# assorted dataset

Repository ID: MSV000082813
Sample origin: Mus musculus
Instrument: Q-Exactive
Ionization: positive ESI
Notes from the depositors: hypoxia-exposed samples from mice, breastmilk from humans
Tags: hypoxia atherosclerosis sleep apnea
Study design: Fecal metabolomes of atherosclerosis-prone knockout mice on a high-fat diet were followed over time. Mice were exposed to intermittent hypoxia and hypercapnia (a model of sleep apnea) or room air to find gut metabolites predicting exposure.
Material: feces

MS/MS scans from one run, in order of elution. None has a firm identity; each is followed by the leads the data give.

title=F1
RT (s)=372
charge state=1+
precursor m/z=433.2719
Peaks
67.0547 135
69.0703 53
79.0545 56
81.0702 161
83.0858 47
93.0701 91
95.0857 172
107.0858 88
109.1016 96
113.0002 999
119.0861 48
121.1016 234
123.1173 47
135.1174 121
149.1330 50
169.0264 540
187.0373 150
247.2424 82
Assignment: Ion C22H42O6P+, likely [M+H]+ of C22H41O6P; structure open. Confidence 0.86.
Peak assignments: m/z 247.2424 C18H31+; m/z 187.0373 C4H12O6P+; m/z 169.0264 C4H10O5P+; m/z 149.1330 C11H17+; m/z 135.1174 C10H15+; m/z 123.1173 C9H15+; m/z 119.0861 C9H11+; m/z 113.0002 CH6O4P+; m/z 109.1016 C8H13+; m/z 107.0858 C8H11+; m/z 95.0857 C7H11+; m/z 93.0701 C7H9+; m/z 83.0858 C6H11+; m/z 81.0702 C6H9+; m/z 79.0545 C6H7+; m/z 69.0703 C5H9+; m/z 67.0547 C5H7+
Possible structures (probability): 0.26 CCCCCCCCC=CCCCCCCCC(=O)OCC1COP(=O)(OC)O1 as [M+H]+; 0.09 CCCCCC=CCC=CCCCCCCC=COCC(O)COP(=O)(O)OC as [M+H]+ (in silico); 0.03 CCCCCCCCC=CCCCCCCCC(=O)OCC(O)COP(=O)(O)OC as [M+H-H2O]+; 0.62 something else

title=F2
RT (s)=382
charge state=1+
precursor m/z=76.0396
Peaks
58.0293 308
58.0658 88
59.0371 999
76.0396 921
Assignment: Composition C2H6NO2+; not identified further. May be an in-source fragment. Confidence 0.98.
Peak assignments: m/z 76.0396 precursor; m/z 58.0293 C2H4NO+ loss of H2O

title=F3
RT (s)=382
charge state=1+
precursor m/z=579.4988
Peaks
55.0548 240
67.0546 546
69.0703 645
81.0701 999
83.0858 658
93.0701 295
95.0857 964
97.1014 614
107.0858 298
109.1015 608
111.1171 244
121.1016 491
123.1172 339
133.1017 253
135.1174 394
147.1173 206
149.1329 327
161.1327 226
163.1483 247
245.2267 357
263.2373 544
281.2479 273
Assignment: Candidate ion formulas, none certain: C36H67O5+ (score 0.88, explains 100%). If C36H67O5+: main product ions: 281.2479 C18H33O2+, 263.2373 C18H31O+, 245.2267 C18H29+, 163.1483 C12H19+, 161.1327 C12H17+, 149.1329 C11H17+, 147.1173 C11H15+, 135.1174 C10H15+, 133.1017 C10H13+, 123.1172 C9H15+, 111.1171 C8H15+, 109.1015 C8H13+, 107.0858 C8H11+, 97.1014 C7H13+, 95.0857 C7H11+, 93.0701 C7H9+, 83.0858 C6H11+, 81.0701 C6H9+, 69.0703 C5H9+, 67.0546 C5H7+, 55.0548 C4H7+.

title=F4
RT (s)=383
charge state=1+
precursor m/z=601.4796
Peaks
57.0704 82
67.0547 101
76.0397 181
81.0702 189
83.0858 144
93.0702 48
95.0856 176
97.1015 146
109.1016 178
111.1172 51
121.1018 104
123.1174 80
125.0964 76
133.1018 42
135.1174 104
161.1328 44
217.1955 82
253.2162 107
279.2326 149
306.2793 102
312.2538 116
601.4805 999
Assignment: Candidate ion formulas, none certain: C33H65N2O7+ (score 0.78, explains 95%). If C33H65N2O7+: peaks explained: 312.2538 C18H34NO3+, 306.2793 C20H36NO+, 279.2326 C18H31O2+, 253.2162 C16H29O2+, 217.1955 C16H25+, 161.1328 C12H17+, 135.1174 C10H15+, 133.1018 C10H13+, 125.0964 C8H13O+, 123.1174 C9H15+, 111.1172 C8H15+, 109.1016 C8H13+, 97.1015 C7H13+, 95.0856 C7H11+, 93.0702 C7H9+, 83.0858 C6H11+, 81.0702 C6H9+, 76.0397 C2H6NO2+, 67.0547 C5H7+, 57.0704 C4H9+.

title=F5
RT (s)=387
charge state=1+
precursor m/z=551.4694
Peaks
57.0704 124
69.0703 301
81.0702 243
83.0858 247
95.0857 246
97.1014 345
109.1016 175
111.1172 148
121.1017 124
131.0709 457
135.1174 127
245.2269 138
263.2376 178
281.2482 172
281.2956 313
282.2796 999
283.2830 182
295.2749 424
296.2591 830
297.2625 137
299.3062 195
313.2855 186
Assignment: By mass alone: 135.1174 C10H15+, 131.0709 C6H11O3+, 111.1172 C8H15+, 109.1016 C8H13+, 97.1014 C7H13+, 95.0857 C7H11+, 83.0858 C6H11+, 81.0702 C6H9+, 69.0703 C5H9+, 57.0704 C4H9+.

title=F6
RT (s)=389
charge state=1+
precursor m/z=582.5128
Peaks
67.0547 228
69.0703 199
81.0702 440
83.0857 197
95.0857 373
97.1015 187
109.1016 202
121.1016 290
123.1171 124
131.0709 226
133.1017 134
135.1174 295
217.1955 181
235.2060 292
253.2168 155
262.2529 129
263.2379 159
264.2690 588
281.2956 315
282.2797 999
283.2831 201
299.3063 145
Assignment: Best ion formula, uncertain: C35H68NO5+. Confidence 0.53.
Peak assignments: m/z 282.2797 C18H36NO+; m/z 264.2690 C18H34N+; m/z 263.2379 C18H31O+; m/z 253.2168 C16H29O2+; m/z 235.2060 C16H27O+; m/z 217.1955 C16H25+; m/z 135.1174 C10H15+; m/z 133.1017 C10H13+; m/z 131.0709 C6H11O3+; m/z 123.1171 C9H15+; m/z 109.1016 C8H13+; m/z 97.1015 C7H13+; m/z 95.0857 C7H11+; m/z 83.0857 C6H11+; m/z 81.0702 C6H9+; m/z 69.0703 C5H9+; m/z 67.0547 C5H7+

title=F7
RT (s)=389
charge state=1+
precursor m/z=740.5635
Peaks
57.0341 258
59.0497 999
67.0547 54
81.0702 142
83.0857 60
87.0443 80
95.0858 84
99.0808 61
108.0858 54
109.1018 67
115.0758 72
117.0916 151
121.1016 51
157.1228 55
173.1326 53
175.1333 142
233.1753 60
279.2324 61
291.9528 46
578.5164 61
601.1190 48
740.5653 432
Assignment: By mass alone: 173.1326 C13H17+, 157.1228 C9H17O2+, 117.0916 C6H13O2+, 115.0758 C6H11O2+, 109.1018 C8H13+, 99.0808 C6H11O+, 95.0858 C7H11+, 87.0443 C4H7O2+, 83.0857 C6H11+, 81.0702 C6H9+, 67.0547 C5H7+, 59.0497 C3H7O+, 57.0341 C3H5O+. Candidate ion formulas, none certain: C49H74NO4+ (score 0.21, explains 93%).

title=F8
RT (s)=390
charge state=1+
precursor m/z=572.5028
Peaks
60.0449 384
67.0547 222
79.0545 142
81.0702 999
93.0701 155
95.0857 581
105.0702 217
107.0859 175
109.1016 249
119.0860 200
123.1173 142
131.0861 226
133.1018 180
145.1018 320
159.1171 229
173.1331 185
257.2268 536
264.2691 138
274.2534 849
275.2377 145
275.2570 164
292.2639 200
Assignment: Best ion formula, uncertain: C37H66NO3+. Confidence 0.78.
Peak assignments: m/z 292.2639 C19H34NO+; m/z 275.2377 C19H31O+; m/z 274.2534 C19H32N+; m/z 264.2691 C18H34N+; m/z 257.2268 C19H29+; m/z 173.1331 C13H17+; m/z 159.1171 C12H15+; m/z 145.1018 C11H13+; m/z 133.1018 C10H13+; m/z 131.0861 C10H11+; m/z 123.1173 C9H15+; m/z 119.0860 C9H11+; m/z 109.1016 C8H13+; m/z 107.0859 C8H11+; m/z 105.0702 C8H9+; m/z 95.0857 C7H11+; m/z 93.0701 C7H9+; m/z 81.0702 C6H9+; m/z 79.0545 C6H7+; m/z 67.0547 C5H7+; m/z 60.0449 C2H6NO+

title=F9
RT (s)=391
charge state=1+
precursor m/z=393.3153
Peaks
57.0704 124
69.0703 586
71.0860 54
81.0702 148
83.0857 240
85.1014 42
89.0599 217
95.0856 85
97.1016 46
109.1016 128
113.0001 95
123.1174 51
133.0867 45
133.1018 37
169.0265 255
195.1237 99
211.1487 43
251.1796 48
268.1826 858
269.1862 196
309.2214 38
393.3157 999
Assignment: Best ion formula, uncertain: C28H41O+. Confidence 0.70.
Peak assignments: m/z 393.3157 precursor; m/z 268.1826 C19H24O+•; m/z 251.1796 C19H23+; m/z 211.1487 C16H19+; m/z 133.1018 C10H13+; m/z 123.1174 C9H15+; m/z 109.1016 C8H13+; m/z 97.1016 C7H13+; m/z 95.0856 C7H11+; m/z 85.1014 C6H13+; m/z 83.0857 C6H11+; m/z 81.0702 C6H9+; m/z 71.0860 C5H11+; m/z 69.0703 C5H9+; m/z 57.0704 C4H9+

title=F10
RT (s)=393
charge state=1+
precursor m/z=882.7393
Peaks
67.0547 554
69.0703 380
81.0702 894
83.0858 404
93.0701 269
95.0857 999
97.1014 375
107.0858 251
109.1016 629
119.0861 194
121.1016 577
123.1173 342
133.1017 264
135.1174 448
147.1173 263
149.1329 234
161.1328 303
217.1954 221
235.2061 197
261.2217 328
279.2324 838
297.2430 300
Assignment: By mass alone: 161.1328 C12H17+, 149.1329 C11H17+, 147.1173 C11H15+, 135.1174 C10H15+, 133.1017 C10H13+, 123.1173 C9H15+, 119.0861 C9H11+, 109.1016 C8H13+, 107.0858 C8H11+, 97.1014 C7H13+, 95.0857 C7H11+, 93.0701 C7H9+, 83.0858 C6H11+, 81.0702 C6H9+, 69.0703 C5H9+, 67.0547 C5H7+.

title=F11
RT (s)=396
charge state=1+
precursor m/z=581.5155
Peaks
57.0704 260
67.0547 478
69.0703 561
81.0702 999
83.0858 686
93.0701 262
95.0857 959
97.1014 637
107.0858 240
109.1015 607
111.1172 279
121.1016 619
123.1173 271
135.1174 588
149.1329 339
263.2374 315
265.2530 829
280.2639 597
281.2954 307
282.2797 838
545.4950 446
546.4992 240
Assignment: Best ion formula, uncertain: C36H69O5+. Confidence 0.68.
Peak assignments: m/z 545.4950 C36H65O3+ loss of 2 H2O; m/z 265.2530 C18H33O+; m/z 263.2374 C18H31O+; m/z 149.1329 C11H17+; m/z 135.1174 C10H15+; m/z 123.1173 C9H15+; m/z 111.1172 C8H15+; m/z 109.1015 C8H13+; m/z 107.0858 C8H11+; m/z 97.1014 C7H13+; m/z 95.0857 C7H11+; m/z 93.0701 C7H9+; m/z 83.0858 C6H11+; m/z 81.0702 C6H9+; m/z 69.0703 C5H9+; m/z 67.0547 C5H7+; m/z 57.0704 C4H9+

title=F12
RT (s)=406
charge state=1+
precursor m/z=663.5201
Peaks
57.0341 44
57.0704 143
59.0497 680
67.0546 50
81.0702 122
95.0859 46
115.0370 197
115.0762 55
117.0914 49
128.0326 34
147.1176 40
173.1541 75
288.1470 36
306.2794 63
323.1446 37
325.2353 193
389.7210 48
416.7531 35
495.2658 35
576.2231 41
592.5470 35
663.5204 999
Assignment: Best ion formula, uncertain: C38H72NaO7+. Another ion of the same compound would help confirm this. Confidence 0.70.
Peak assignments: m/z 663.5204 precursor; m/z 325.2353 C17H34NaO4+; m/z 173.1541 C10H21O2+; m/z 147.1176 C11H15+; m/z 117.0914 C6H13O2+; m/z 115.0762 C6H11O2+; m/z 115.0370 C3H8NaO3+; m/z 95.0859 C7H11+; m/z 81.0702 C6H9+; m/z 67.0546 C5H7+; m/z 59.0497 C3H7O+; m/z 57.0704 C4H9+; m/z 57.0341 C3H5O+

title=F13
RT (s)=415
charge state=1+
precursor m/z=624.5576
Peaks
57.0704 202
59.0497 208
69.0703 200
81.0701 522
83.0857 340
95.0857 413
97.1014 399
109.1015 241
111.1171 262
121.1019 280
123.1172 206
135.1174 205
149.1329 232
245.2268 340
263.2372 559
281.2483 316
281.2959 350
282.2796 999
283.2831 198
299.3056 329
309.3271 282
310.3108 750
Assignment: Best ion formula, uncertain: C38H74NO5+. Another ion of the same compound would help confirm this. Confidence 0.70.
Peak assignments: m/z 310.3108 C20H40NO+; m/z 282.2796 C18H36NO+; m/z 281.2483 C18H33O2+; m/z 263.2372 C18H31O+; m/z 245.2268 C18H29+; m/z 149.1329 C11H17+; m/z 135.1174 C10H15+; m/z 123.1172 C9H15+; m/z 111.1171 C8H15+; m/z 109.1015 C8H13+; m/z 97.1014 C7H13+; m/z 95.0857 C7H11+; m/z 83.0857 C6H11+; m/z 81.0701 C6H9+; m/z 69.0703 C5H9+; m/z 59.0497 C3H7O+; m/z 57.0704 C4H9+

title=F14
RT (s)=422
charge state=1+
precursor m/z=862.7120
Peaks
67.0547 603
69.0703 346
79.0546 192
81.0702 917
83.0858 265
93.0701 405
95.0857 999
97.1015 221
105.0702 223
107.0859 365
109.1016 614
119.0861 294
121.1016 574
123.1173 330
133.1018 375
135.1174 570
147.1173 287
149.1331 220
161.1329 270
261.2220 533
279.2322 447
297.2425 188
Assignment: By mass alone: 161.1329 C12H17+, 149.1331 C11H17+, 147.1173 C11H15+, 135.1174 C10H15+, 133.1018 C10H13+, 123.1173 C9H15+, 119.0861 C9H11+, 109.1016 C8H13+, 107.0859 C8H11+, 105.0702 C8H9+, 97.1015 C7H13+, 95.0857 C7H11+, 93.0701 C7H9+, 83.0858 C6H11+, 81.0702 C6H9+, 79.0546 C6H7+, 69.0703 C5H9+, 67.0547 C5H7+.

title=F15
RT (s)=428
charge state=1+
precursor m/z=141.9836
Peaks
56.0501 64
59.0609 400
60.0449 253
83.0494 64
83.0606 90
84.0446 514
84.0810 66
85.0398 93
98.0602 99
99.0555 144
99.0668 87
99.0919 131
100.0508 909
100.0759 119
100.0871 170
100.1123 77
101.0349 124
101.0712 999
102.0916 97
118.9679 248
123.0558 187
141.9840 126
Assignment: Unassigned.

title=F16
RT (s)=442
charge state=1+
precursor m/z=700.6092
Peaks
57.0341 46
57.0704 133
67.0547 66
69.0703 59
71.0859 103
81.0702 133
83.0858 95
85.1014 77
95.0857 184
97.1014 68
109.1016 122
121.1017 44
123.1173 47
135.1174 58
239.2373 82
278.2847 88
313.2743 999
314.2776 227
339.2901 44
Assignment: Ion C41H82NO7+, likely [M+NH4]+ of C41H78O7; structure open. Confidence 0.74.
Peak assignments: m/z 339.2901 C21H39O3+; m/z 313.2743 C19H37O3+; m/z 278.2847 C19H36N+; m/z 239.2373 C16H31O+; m/z 135.1174 C10H15+; m/z 123.1173 C9H15+; m/z 109.1016 C8H13+; m/z 97.1014 C7H13+; m/z 95.0857 C7H11+; m/z 85.1014 C6H13+; m/z 83.0858 C6H11+; m/z 81.0702 C6H9+; m/z 71.0859 C5H11+; m/z 69.0703 C5H9+; m/z 67.0547 C5H7+; m/z 57.0704 C4H9+; m/z 57.0341 C3H5O+

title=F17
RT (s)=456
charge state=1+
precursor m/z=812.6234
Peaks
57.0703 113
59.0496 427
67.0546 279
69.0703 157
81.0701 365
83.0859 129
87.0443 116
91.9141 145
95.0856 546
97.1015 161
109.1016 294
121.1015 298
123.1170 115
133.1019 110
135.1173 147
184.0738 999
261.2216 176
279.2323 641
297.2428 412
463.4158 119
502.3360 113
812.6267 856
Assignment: By mass alone: 135.1173 C10H15+, 133.1019 C10H13+, 123.1170 C9H15+, 109.1016 C8H13+, 97.1015 C7H13+, 95.0856 C7H11+, 87.0443 C4H7O2+, 83.0859 C6H11+, 81.0701 C6H9+, 69.0703 C5H9+, 67.0546 C5H7+, 59.0496 C3H7O+, 57.0703 C4H9+.

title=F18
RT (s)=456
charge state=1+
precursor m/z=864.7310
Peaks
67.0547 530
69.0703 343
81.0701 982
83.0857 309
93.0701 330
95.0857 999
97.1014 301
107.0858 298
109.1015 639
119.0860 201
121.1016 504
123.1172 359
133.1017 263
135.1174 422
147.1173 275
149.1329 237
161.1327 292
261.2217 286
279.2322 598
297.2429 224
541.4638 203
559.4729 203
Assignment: By mass alone: 161.1327 C12H17+, 149.1329 C11H17+, 147.1173 C11H15+, 135.1174 C10H15+, 133.1017 C10H13+, 123.1172 C9H15+, 119.0860 C9H11+, 109.1015 C8H13+, 107.0858 C8H11+, 97.1014 C7H13+, 95.0857 C7H11+, 93.0701 C7H9+, 83.0857 C6H11+, 81.0701 C6H9+, 69.0703 C5H9+, 67.0547 C5H7+.

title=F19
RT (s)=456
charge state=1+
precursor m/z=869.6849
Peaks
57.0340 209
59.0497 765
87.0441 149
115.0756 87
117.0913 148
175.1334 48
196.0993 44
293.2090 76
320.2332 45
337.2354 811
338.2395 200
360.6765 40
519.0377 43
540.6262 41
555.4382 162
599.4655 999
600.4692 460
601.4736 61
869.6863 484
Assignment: By mass alone: 117.0913 C6H13O2+, 115.0756 C6H11O2+, 87.0441 C4H7O2+, 59.0497 C3H7O+, 57.0340 C3H5O+.

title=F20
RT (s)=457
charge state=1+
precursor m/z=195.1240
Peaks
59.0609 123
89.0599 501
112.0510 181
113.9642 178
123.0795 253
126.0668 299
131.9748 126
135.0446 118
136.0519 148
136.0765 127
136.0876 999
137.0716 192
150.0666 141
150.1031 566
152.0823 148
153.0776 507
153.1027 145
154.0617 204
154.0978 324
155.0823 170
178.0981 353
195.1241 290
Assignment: Best ion formula, uncertain: C9H15N4O+. The call may need more than this one scan. Confidence 0.68.
Peak assignments: m/z 195.1241 precursor; m/z 178.0981 C9H12N3O+ loss of NH3; m/z 154.0978 C7H12N3O+ loss of C2H3N; m/z 153.1027 C8H13N2O+ loss of CH2N2; m/z 153.0776 C6H9N4O+ loss of C3H6; m/z 152.0823 C7H10N3O+ loss of C2H5N; m/z 150.1031 C8H12N3+ loss of CH3NO; m/z 150.0666 C7H8N3O+ loss of C2H7N; m/z 137.0716 C7H9N2O+ loss of C2H6N2; m/z 136.0876 C7H10N3+ loss of C2H5NO; m/z 136.0765 C8H10NO+ loss of CH5N3; m/z 136.0519 C6H6N3O+ loss of C3H9N; m/z 126.0668 C5H8N3O+ loss of C4H7N; m/z 123.0795 C6H9N3+•; m/z 112.0510 C4H6N3O+ loss of C5H9N; m/z 59.0609 C2H7N2+

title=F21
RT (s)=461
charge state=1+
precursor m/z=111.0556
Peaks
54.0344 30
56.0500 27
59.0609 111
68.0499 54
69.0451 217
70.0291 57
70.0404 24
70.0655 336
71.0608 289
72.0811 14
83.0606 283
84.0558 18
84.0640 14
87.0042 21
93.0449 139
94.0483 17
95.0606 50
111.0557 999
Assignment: Ion C5H7N2O+, likely [M+H]+ of C5H6N2O; structure open. Confidence 0.84.
Peak assignments: m/z 111.0557 precursor; m/z 93.0449 C5H5N2+ loss of H2O; m/z 83.0606 C4H7N2+ loss of CO; m/z 70.0291 C3H4NO+ loss of C2H3N; m/z 69.0451 C3H5N2+ loss of C2H2O; m/z 68.0499 C4H6N+ loss of HNCO; m/z 56.0500 C3H6N+ loss of C2HNO; m/z 54.0344 C3H4N+ loss of C2H3NO

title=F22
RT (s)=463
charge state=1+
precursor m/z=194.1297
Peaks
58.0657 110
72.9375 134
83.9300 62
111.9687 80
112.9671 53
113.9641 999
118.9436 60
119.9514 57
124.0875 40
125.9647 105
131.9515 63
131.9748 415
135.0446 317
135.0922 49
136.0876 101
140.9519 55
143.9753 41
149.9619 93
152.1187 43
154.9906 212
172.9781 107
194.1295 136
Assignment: Best ion formula, uncertain: C10H16N3O+. This scan alone may not settle the call. Some main peaks are unassigned, so the spectrum may be mixed.
